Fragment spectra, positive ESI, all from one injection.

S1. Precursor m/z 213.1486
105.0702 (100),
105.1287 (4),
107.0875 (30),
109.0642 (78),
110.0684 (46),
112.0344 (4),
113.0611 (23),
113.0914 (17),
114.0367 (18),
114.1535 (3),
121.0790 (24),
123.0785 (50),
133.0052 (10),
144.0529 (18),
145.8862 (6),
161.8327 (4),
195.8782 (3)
Ion formula probably C12H21O3+. Much of the strong signal is not assigned to this ion. Retention time: 12.1 min.

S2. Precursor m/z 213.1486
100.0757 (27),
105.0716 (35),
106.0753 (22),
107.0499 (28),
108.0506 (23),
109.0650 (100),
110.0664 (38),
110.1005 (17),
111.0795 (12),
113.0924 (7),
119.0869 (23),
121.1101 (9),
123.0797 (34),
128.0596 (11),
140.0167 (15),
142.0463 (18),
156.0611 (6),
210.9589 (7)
Peaks explained: 123.0797 C8H11O+, 119.0869 C9H11+, 109.0650 C7H9O+, 107.0499 C7H7O+. Ion formula probably C12H21O3+. Much of the strong signal is not assigned to this ion. Retention time: 12.3 min.

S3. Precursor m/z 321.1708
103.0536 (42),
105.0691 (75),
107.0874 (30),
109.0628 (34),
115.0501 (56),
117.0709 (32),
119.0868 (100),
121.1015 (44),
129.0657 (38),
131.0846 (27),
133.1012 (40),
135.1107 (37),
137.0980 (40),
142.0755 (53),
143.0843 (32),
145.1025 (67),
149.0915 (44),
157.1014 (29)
Main product ions: 119.0868 C9H11+, 105.0691 C8H9+. Ion formula probably C18H25O5+. Estimated probability 0.54. Retention time: 12.4 min.

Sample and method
Source: Salinispora
Acquired on: 6520 Quadrupole Time-of-Flight LC/MS
Study design: Salinispora strains were analysed by LC-MS and molecular networking combined with pattern-based genome mining to link biosynthetic gene clusters to their products.
Title: Molecular networking and pattern-based genome mining improves discovery of biosynthetic gene clusters and their products from Salinispora
Tags: Salinispora, Marine Bacteria
Accession: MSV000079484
